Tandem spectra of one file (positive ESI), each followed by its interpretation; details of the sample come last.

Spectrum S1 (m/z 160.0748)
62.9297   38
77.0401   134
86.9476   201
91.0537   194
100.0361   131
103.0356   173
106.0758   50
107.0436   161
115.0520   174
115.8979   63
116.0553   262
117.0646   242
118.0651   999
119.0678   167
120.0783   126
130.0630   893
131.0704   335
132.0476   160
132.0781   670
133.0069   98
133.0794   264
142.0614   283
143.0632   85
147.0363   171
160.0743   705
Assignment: C10H10NO+; most likely C10H9NO as [M+H]+. No structure assigned. RT 1.1 min.

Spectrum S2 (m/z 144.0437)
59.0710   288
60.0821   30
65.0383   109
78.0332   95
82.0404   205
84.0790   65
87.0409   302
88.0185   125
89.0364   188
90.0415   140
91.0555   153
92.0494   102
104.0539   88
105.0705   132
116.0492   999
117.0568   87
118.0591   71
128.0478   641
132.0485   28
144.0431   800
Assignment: C9H6NO+; most likely C9H5NO as [M+H]+. No structure assigned. RT 1.1 min.

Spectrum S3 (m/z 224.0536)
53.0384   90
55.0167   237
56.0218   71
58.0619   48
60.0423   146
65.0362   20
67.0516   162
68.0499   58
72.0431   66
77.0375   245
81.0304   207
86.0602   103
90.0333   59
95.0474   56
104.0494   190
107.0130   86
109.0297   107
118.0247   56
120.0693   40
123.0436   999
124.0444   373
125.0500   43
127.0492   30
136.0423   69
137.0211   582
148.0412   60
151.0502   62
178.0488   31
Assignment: Ion formula C10H10NO5+; adduct and structure open. A better scan would help confirm this. RT 1.2 min.

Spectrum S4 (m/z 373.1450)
109.0258   7
112.1085   8
128.0362   7
183.0611   87 C7H12NaO4+
184.0645   10
213.0734   138
214.0747   8
215.0732   11
244.0963   12
257.1005   12
269.0982   296 C11H18NaO6+
270.0989   48
271.1068   7
299.1060   10
373.1453   999 precursor
Assignment: Best ion formula, uncertain: C15H26NaO9+. (p = 0.68). RT 1.2 min.
Candidates for C15H26O9 [M+Na]+, with the chance of each: 0.08 CC(O)CC(=O)OC(C)CC(=O)OC(C)CC(=O)OCC(O)CO | 0.05 2,3-bis(3-hydroxybutanoyloxy)propyl 3-hydroxybutanoate, CC(O)CC(=O)OCC(COC(=O)CC(C)O)OC(=O)CC(C)O | 0.87 not listed

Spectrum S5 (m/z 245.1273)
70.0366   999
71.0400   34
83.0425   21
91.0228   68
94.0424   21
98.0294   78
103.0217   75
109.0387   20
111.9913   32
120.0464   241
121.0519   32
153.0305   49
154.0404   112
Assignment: Best ion formula, uncertain: C14H17N2O2+. A better scan would help confirm this. Much of the strong signal is not assigned to this ion. RT 1.3 min.

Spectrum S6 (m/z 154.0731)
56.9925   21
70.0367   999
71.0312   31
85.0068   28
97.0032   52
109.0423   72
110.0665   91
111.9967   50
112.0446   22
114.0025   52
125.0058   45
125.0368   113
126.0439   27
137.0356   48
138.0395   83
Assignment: Best ion formula, uncertain: C5H8N5O+. A better scan would help confirm this. RT 1.3 min.

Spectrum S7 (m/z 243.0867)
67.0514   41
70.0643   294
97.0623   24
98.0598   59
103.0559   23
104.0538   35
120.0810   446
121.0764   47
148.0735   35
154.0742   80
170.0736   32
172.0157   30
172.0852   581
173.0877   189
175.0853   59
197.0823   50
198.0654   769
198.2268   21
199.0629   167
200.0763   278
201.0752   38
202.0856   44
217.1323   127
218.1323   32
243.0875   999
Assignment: Ion formula C12H11N4O2+; adduct and structure open. A better scan would help confirm this. RT 1.3 min.

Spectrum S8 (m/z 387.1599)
70.0677   44
87.9233   22
105.0698   17 C8H9+
116.0688   28
120.0778   26 C6H11NNa+
136.0753   37
183.0598   37
183.1460   25
184.0631   57
197.0715   57
213.0715   149
215.0734   26
226.0826   21
227.0870   67 C18H11+
227.1399   14
229.1243   31
229.8367   30
230.0937   19
235.0464   49
255.1126   53
261.0049   45
269.0927   175
270.0951   96
274.0468   11
283.1102   385
291.1699   27
330.1187   42
341.0252   22
345.1362   16 C23H18N2Na+ (loss of CH2N2)
355.1198   45
356.1814   21
357.0218   21
361.1093   12
387.1594   999 precursor
Assignment: Best ion formula, uncertain: C24H20N4Na+. Another ion of the same compound would help confirm this. (p = 0.51). RT 1.3 min.

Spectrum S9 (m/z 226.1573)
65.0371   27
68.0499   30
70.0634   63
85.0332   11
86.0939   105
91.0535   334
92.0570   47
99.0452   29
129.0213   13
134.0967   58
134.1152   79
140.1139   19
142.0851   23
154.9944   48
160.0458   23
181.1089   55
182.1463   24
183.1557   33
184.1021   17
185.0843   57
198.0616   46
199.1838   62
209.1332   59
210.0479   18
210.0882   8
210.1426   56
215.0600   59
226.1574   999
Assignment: Best ion formula, uncertain: C16H20N+. A better scan would help confirm this. RT 1.3 min.

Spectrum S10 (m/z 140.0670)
52.9981   124 CH2NaO+ (loss of C4H9NO)
55.0158   33
56.0516   27
57.0331   420 C3H5O+ (loss of C2H6NNaO)
60.0438   58 C2H6NO+ (loss of C3H5NaO)
69.0327   999 C4H5O+ (loss of CH6NNaO)
70.0260   105 CH5NNaO+ (loss of C4H6O)
71.0571   110
72.0808   158 C4H10N+ (loss of CHNaO2)
82.0497   26
83.0469   40 C3H8NaO+ (loss of C2H3NO)
84.0791   58
85.9699   50
86.0333   36
87.0413   91
95.0490   44
96.0767   156 C4H11NNa+ (loss of CO2)
98.0437   79
98.9760   54
99.0279   39
106.0295   31
115.0542   28
116.0611   25
117.0583   71
124.1064   115
124.9908   37
127.0642   59
140.0656   20
Assignment: Best ion formula, uncertain: C5H11NNaO2+. A better scan would help confirm this. (p = 0.72). RT 1.4 min.

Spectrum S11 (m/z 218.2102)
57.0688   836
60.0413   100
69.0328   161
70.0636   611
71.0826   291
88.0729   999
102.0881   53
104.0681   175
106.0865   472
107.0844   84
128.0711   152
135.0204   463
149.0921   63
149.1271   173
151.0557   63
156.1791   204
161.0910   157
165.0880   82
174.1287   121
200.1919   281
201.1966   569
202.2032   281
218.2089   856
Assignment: Ion formula C12H28NO2+; adduct and structure open. Much of the strong signal is not assigned to this ion. RT 1.4 min.

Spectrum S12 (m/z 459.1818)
183.0582   13
195.0633   9
213.0696   25 C17H9+
269.0967   105 C11H18NaO6+
270.0958   14
299.1079   72 C12H20NaO7+
300.1177   9
355.1347   88
356.1343   20
459.1832   999 precursor
Assignment: C19H32NaO11+; most likely C19H32O11 as [M+Na]+. No structure assigned. Class: Carboxylic acids and derivatives. A better scan would help confirm this. (p = 0.92). RT 1.4 min.
Candidates for C19H32O11 [M+Na]+, with the chance of each: 0.35 CC(O)CC(=O)OC(C)CC(=O)OC(C)CC(=O)OC(C)CC(=O)OCC(O)CO | 0.65 not listed

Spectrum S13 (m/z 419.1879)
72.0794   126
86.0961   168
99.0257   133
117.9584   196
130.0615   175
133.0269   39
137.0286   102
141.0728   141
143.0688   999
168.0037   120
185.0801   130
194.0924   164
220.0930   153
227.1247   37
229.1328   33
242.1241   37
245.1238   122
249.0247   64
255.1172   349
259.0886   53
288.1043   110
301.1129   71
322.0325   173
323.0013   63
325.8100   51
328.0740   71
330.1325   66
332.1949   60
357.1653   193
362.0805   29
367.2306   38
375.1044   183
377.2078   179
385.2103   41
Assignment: Low-mass fragments fit 86.0961 C5H12N+, 72.0794 C4H10N+. RT 1.4 min.

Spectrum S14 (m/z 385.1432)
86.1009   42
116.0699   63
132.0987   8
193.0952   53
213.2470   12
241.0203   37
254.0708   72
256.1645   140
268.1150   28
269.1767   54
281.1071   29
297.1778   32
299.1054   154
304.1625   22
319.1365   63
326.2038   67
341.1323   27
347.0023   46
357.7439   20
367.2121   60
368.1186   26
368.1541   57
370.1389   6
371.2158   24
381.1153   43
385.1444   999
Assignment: Ion formula C16H26NaO9+; adduct and structure open. A better scan would help confirm this. RT 1.5 min.

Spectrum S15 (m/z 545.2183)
183.0628   8
195.0611   14 C8H12NaO4+
213.0684   6
269.0962   20
270.1065   6
281.0967   17
299.1085   38
300.1169   9
355.1353   47
355.1730   8
356.1315   6
385.1488   20
385.1858   7
386.1414   10
441.1732   22
442.1751   9
545.2216   999 precursor
Assignment: C23H38NaO13+; most likely C23H38O13 as [M+Na]+. No structure assigned. Class: Carboxylic acids and derivatives. A better scan would help confirm this. (p = 0.92). RT 1.6 min.

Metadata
Organism: Antarctic bacteria
Acquired on: Agilent QTOF
Study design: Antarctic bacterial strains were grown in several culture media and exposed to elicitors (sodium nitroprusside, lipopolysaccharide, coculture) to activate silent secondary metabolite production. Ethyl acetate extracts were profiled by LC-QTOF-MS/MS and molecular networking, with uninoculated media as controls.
Treatment: sodium nitroprusside (SNP)
Medium: CGA
Title: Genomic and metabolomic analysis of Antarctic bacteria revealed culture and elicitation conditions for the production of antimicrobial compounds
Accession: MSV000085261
